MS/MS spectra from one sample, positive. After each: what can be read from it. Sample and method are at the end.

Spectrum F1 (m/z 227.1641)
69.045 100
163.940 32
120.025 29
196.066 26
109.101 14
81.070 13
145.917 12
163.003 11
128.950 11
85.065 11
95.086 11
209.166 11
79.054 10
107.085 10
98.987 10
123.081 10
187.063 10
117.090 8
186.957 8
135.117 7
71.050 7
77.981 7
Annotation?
The ion is C13H23O3+. This scan alone may not settle the call. Much of the strong signal is not assigned to this ion. Retention time: 184 s.

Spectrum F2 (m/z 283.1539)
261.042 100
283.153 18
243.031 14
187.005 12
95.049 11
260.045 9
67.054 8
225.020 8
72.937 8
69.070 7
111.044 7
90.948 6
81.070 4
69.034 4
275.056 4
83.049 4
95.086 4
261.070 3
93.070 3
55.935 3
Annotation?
Best ion formula, uncertain: C15H23O5+. Much of the strong signal is not assigned to this ion. Retention time: 193 s.

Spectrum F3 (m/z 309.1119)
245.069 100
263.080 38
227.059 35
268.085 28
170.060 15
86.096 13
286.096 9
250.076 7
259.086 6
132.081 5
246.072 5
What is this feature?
Small ions: 132.081 C9H10N+, 86.096 C5H12N+. Retention time: 195 s.

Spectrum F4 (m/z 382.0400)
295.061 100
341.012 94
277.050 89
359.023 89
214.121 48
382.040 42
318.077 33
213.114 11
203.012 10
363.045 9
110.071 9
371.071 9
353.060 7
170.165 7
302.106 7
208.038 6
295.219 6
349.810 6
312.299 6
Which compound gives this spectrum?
Small ions: 170.165 C9H20N3+, 110.071 C5H8N3+. Retention time: 141 s.

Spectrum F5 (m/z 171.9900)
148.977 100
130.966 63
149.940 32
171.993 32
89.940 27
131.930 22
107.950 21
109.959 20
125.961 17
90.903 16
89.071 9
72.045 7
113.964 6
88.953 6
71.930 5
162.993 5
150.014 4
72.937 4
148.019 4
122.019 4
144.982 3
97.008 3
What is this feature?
Likely inorganic or metal-containing ion. Confidence 0.80. Retention time: 137 s.

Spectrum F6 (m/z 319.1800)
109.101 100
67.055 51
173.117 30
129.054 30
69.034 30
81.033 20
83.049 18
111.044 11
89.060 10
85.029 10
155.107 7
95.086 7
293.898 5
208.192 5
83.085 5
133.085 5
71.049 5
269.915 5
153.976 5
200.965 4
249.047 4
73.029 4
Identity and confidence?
Formula candidates: C13H27N4O3S+ (score 0.31, explains 85%). Small ions: 155.107 C9H15O2+, 111.044 C6H7O2+, 109.101 C8H13+, 95.086 C7H11+, 89.060 C4H9O2+, 85.029 C4H5O2+, 83.049 C5H7O+, 81.033 C5H5O+, 69.034 C4H5O+, 67.055 C5H7+. Retention time: 190 s.

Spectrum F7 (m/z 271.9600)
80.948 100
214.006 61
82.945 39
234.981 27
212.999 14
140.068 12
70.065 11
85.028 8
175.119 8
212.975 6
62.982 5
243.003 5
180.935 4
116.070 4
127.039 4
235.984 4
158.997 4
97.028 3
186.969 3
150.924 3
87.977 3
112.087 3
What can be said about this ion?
Small ions: 70.065 C4H8N+. Retention time: 19 s.

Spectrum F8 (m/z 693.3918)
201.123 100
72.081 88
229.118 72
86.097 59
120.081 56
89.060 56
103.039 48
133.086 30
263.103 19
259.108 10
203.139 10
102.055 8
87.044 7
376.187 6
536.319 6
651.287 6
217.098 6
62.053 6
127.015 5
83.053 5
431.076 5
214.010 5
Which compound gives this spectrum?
Small ions: 120.081 C8H10N+, 103.039 C4H7O3+, 102.055 C4H8NO2+, 89.060 C4H9O2+, 87.044 C4H7O2+, 86.097 C5H12N+, 72.081 C4H10N+. Commonly read as 120.081 (phenylalanine immonium), 89.060 (polyethylene glycol unit), 86.097 (leucine or isoleucine immonium), though other structures fit. Retention time: 193 s.

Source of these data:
Organism or sample type: Mus musculus
MS platform: Q Exactive
Material: serum
Treatment: sleep deprivation
Strain: C57BL/6N
Extract: methanol-water (4:1)
Method: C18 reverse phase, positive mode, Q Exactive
Data set: ONR Primary - plasma
Repository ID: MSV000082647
